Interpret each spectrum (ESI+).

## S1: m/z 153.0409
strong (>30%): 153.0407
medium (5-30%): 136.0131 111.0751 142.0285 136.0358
[M+H]+ of C5H4N4O2; a weak lead is Oxypurinol, O=c1nc2[nH][nH]cc-2c(=O)[nH]1 or something close to it. Retention 88 s.

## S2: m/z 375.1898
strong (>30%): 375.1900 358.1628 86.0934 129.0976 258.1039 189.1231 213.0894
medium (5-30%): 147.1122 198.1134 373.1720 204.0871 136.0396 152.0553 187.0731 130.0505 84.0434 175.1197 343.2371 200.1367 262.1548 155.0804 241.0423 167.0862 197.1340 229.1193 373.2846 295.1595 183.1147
Tentative composition C15H27N4O7+. This scan alone may not settle the call. Estimated probability 0.63. Retention 96 s.
Annotated peaks: 84.0434 = C4H6NO+ | 130.0505 = C5H8NO3+ | 136.0396 = C7H6NO2+ | 147.1122 = C6H15N2O2+ | 152.0553 = C4H10NO5+ | 155.0804 = C7H11N2O2+ | 167.0862 = C13H11+ | 175.1197 = C6H15N4O2+ | 187.0731 = C10H9N3O+• | 189.1231 = C8H17N2O3+ | 198.1134 = C10H16NO3+ | 204.0871 = C8H14NO5+ | 229.1193 = C10H17N2O4+ | 262.1548 = C14H20N3O2+ | 295.1595 = C10H23N4O6+ | 358.1628 = C15H24N3O7+ | 375.1900 = precursor

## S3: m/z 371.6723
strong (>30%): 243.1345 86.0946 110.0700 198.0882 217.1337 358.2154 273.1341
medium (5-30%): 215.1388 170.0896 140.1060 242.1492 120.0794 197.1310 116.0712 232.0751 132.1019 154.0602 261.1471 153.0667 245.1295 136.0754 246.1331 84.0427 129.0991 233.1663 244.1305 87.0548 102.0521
Fragments with one fitting formula: 116.0712 C5H10NO2+, 87.0548 C3H7N2O+. Retention 165 s.

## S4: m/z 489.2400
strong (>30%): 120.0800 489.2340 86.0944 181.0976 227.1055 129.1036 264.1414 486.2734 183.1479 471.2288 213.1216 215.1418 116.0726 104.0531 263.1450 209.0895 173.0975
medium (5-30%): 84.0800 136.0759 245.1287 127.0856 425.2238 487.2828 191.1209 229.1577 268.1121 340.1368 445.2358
Mass differences fit H2O to 471.2288, CH2O2 + H2O to 425.2238. Fragments with one fitting formula: 84.0800 C5H10N+. Often a marker: 84.0800 (lysine or pipecolate immonium); isomers are possible. Retention 176 s.

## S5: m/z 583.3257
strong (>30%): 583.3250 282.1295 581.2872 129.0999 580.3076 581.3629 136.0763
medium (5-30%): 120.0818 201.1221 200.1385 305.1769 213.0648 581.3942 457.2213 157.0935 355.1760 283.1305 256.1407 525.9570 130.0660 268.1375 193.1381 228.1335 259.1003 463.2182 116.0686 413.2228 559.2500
Fragments with one fitting formula: 136.0763 C8H10NO+, 130.0660 C9H8N+, 120.0818 C8H10N+. Often a marker: 136.0763 (tyrosine immonium), 130.0660 (indole methylene), 120.0818 (phenylalanine immonium); isomers are possible. Retention 211 s.

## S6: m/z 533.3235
strong (>30%): 462.2703 463.2734 533.3199 498.2853 516.3000 480.2833 531.2852 337.2487 531.2093 517.2936
medium (5-30%): 502.2515 530.3177 142.9370 509.2368 481.2847 126.0174 208.0650 413.2648 355.2755 123.0780 497.2776 128.0718 433.3437 209.1319 500.2845 132.0822 167.0750 229.1470
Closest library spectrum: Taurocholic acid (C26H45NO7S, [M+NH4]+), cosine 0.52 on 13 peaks; too weak to name it. Tentative formulas, best first: C26H49N2O7S+ (score 0.14, explains 68%). Mass differences fit H2O + NH3 to 498.2853. Retention 275 s.

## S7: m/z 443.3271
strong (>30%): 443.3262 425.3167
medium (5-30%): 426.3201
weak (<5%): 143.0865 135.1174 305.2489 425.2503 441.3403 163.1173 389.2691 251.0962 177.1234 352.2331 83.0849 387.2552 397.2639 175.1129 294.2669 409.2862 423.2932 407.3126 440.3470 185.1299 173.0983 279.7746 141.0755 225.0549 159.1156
Tentative composition C27H43N2O3+. Estimated probability 0.61. Retention 388 s.
Annotated peaks: 83.0849 = C6H11+ | 135.1174 = C10H15+ | 143.0865 = C11H11+ | 175.1129 = C12H15O+ | 177.1234 = C7H17N2O3+ | 225.0549 = C14H9O3+ | 305.2489 = C20H33O2+ | 409.2862 = C26H37N2O2+ | 425.3167 = C27H41N2O2+ | 443.3262 = precursor

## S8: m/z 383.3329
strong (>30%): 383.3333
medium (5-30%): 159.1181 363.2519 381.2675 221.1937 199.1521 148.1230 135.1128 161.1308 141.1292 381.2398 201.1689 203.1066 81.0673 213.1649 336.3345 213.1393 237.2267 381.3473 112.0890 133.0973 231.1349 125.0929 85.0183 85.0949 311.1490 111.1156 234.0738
Tentative composition C27H43O+. This scan alone may not settle the call. Much of the strong signal is not assigned to this ion. Retention 449 s.

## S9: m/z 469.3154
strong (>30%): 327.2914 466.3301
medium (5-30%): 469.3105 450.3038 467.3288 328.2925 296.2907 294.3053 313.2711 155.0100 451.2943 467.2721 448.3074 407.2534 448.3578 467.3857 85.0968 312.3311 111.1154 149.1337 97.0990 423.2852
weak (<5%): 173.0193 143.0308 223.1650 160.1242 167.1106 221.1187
Tentative composition C22H47NO7P+. The selected precursor is its M+1 isotope peak. Retention 478 s.

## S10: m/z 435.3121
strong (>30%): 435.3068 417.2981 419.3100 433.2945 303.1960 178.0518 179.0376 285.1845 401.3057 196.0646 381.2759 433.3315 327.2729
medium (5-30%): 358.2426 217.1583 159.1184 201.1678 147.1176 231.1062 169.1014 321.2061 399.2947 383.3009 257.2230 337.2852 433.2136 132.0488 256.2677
Tentative composition C26H43O5+. Retention 500 s.

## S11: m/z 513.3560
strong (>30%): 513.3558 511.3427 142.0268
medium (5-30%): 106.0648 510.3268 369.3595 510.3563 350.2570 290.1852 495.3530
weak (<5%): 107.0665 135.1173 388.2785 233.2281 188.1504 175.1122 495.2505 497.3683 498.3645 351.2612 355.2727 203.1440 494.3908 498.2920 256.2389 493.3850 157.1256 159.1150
Fragments with one fitting formula: 135.1173 C10H15+, 106.0648 C7H8N+. Retention 573 s.

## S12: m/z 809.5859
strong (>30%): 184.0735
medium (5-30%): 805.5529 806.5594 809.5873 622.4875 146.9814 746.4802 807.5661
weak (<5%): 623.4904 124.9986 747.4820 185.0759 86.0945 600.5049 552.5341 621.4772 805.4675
A weak lead: PC 38:5, C46H82NO8P, [M+H]+. The selected precursor is its M+1 isotope peak. Estimated probability 0.69. Retention 638 s.

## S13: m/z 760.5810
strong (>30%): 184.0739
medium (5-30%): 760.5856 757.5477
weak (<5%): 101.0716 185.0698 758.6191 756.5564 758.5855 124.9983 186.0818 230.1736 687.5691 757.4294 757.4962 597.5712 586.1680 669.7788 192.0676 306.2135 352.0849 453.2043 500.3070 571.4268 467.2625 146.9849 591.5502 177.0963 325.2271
Likely formula C42H82NO8P ([M+H]+, ion C42H83NO8P+). Estimated probability 0.75. Retention 648 s.
Annotated peaks: 184.0739 = C5H15NO4P+ | 760.5856 = precursor

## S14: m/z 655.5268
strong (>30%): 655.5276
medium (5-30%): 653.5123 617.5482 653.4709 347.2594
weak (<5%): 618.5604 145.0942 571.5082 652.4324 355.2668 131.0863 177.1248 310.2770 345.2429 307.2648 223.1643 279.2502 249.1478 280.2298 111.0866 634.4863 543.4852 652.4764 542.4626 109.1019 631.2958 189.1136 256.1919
Fragments with one fitting formula: 131.0863 C10H11+, 109.1019 C8H13+. Retention 711 s.

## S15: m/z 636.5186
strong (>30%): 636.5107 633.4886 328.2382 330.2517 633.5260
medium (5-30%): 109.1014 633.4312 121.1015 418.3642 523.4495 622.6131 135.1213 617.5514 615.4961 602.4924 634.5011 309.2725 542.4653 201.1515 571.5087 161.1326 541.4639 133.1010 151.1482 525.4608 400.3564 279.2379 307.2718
Fragments with one fitting formula: 161.1326 C12H17+, 151.1482 C11H19+, 133.1010 C10H13+, 121.1015 C9H13+, 109.1014 C8H13+. Retention 726 s.

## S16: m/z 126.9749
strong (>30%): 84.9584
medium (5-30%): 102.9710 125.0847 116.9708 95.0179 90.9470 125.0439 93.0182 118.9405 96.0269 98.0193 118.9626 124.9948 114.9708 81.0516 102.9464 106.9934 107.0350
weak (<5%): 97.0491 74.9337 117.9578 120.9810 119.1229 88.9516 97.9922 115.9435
Reads as inorganic or metal-containing ion. This scan alone may not settle the call. Estimated probability 0.71. Retention 900 s.

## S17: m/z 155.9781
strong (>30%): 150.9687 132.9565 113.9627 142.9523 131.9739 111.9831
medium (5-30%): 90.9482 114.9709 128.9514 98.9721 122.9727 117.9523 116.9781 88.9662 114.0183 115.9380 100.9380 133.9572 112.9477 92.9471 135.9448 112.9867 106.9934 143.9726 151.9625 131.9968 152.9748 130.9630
Reads as inorganic or metal-containing ion. Estimated probability 0.80. Retention 900 s.

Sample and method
Species: Mus musculus
Mass spectrometer: maXis
Preparation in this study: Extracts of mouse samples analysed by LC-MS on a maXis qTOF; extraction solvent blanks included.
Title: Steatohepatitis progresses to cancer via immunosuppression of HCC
